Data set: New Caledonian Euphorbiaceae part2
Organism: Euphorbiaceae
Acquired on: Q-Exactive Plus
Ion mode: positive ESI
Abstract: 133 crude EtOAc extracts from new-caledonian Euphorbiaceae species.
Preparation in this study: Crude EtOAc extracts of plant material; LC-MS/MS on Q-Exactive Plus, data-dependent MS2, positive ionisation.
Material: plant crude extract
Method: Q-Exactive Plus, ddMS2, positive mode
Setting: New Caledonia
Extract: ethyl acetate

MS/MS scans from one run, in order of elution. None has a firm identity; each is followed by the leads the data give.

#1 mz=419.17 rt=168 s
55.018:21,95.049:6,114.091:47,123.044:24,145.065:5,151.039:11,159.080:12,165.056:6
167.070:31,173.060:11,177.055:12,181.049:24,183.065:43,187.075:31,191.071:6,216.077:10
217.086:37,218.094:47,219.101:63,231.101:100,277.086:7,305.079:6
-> Small ions: 123.044 C7H7O2+, 114.091 C6H12NO+, 95.049 C6H7O+, 55.018 C3H3O+. No formula scored well. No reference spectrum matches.

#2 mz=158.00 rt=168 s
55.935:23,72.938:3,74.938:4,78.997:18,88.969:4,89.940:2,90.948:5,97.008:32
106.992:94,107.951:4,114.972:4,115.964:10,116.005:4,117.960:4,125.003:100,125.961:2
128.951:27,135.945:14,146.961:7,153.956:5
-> Reads as inorganic or metal-containing ion. Confidence 0.80.

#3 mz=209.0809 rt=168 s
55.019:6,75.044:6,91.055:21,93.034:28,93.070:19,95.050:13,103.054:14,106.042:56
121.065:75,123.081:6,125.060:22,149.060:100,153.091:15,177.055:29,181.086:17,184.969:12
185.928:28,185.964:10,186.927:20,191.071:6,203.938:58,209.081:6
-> Small ions: 125.060 C7H9O2+, 123.081 C8H11O+, 121.065 C8H9O+, 103.054 C8H7+, 95.050 C6H7O+, 93.070 C7H9+, 93.034 C6H5O+, 91.055 C7H7+, 75.044 C3H7O2+. Commonly read as 91.055 (benzyl or tropylium), though other structures fit. No formula scored well. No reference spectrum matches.

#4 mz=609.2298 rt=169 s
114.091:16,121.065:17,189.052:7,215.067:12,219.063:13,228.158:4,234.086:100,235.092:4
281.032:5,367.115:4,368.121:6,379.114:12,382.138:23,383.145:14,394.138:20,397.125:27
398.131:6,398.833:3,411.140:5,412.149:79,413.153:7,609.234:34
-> Small ions: 121.065 C8H9O+, 114.091 C6H12NO+. No formula scored well. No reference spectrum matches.

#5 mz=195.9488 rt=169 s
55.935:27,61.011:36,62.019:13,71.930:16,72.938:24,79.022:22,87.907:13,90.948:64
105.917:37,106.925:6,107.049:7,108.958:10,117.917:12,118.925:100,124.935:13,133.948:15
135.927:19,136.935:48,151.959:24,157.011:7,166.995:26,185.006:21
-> Reads as inorganic or metal-containing ion. Confidence 0.80.

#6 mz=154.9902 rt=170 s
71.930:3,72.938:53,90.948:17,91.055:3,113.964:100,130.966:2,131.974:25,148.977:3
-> Reads as inorganic or metal-containing ion. Confidence 0.80.

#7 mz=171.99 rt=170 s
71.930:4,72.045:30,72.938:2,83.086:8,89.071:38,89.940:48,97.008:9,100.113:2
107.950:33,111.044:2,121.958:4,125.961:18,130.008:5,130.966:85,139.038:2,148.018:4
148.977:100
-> Reads as inorganic or metal-containing ion. Confidence 0.80.

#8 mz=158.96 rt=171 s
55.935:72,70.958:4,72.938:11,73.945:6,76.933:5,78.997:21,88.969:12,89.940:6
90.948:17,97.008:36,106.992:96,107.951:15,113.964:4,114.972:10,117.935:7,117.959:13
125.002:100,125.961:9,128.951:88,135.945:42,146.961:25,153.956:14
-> Reads as inorganic or metal-containing ion. Confidence 0.80.

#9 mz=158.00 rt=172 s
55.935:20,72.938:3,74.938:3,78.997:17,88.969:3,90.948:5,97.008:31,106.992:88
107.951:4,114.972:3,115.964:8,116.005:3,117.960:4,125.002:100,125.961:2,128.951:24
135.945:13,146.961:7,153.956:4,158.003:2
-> Reads as inorganic or metal-containing ion. Confidence 0.80.

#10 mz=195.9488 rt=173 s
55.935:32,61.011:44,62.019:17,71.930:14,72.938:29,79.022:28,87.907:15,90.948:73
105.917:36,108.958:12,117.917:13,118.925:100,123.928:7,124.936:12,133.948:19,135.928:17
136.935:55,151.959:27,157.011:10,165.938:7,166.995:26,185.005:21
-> Reads as inorganic or metal-containing ion. Confidence 0.80.

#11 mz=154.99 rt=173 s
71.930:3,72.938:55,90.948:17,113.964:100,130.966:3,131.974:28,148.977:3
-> Reads as inorganic or metal-containing ion. Confidence 0.80.

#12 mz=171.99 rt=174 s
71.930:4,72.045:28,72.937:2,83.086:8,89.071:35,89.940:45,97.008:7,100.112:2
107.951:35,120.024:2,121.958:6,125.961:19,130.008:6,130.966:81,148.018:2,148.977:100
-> Reads as inorganic or metal-containing ion. Confidence 0.80.

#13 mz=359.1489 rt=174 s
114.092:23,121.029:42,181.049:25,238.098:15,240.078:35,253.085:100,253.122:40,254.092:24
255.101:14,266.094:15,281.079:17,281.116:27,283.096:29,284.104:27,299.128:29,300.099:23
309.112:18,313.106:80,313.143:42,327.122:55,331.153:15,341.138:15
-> Small ions: 114.092 C6H12NO+. No formula scored well. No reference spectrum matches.

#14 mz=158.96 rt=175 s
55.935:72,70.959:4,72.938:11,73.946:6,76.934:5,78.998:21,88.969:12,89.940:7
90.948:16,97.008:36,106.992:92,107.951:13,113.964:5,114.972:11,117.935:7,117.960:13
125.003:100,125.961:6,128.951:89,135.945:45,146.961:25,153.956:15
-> Reads as inorganic or metal-containing ion. Confidence 0.80.

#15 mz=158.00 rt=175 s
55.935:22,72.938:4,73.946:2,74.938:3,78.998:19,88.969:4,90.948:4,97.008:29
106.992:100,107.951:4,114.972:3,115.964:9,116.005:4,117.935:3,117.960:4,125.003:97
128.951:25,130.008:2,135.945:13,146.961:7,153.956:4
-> Reads as inorganic or metal-containing ion. Confidence 0.80.

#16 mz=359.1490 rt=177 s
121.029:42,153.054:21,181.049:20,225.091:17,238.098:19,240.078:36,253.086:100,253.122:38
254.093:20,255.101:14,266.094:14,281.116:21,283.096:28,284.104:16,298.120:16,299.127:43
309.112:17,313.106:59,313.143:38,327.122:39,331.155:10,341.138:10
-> Small ions: 153.054 C8H9O3+. No formula scored well. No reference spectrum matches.

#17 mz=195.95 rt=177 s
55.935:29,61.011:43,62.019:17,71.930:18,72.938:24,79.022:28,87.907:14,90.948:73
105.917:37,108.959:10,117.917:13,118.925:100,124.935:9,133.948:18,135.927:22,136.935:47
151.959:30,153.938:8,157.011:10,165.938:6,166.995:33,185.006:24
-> Reads as inorganic or metal-containing ion. Confidence 0.80.

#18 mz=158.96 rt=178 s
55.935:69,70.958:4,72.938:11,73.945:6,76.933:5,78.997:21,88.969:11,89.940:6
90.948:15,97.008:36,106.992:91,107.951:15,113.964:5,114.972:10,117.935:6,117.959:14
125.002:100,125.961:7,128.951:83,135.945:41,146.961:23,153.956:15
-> Reads as inorganic or metal-containing ion. Confidence 0.80.

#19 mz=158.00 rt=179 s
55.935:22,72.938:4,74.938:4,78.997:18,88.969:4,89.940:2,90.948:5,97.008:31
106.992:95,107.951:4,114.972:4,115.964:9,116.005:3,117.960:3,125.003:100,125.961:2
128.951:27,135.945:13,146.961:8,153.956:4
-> Reads as inorganic or metal-containing ion. Confidence 0.80.

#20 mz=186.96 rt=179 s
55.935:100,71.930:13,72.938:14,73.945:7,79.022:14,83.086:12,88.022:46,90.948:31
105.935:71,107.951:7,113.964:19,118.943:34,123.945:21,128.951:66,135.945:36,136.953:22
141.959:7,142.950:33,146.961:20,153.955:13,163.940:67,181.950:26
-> Reads as inorganic or metal-containing ion. Confidence 0.80.

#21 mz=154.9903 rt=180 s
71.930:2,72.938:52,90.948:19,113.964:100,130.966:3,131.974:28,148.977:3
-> Reads as inorganic or metal-containing ion. Confidence 0.80.

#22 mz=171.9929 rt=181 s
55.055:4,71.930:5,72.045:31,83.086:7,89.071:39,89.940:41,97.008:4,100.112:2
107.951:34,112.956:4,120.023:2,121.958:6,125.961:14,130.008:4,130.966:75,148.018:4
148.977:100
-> Reads as inorganic or metal-containing ion. Confidence 0.80.
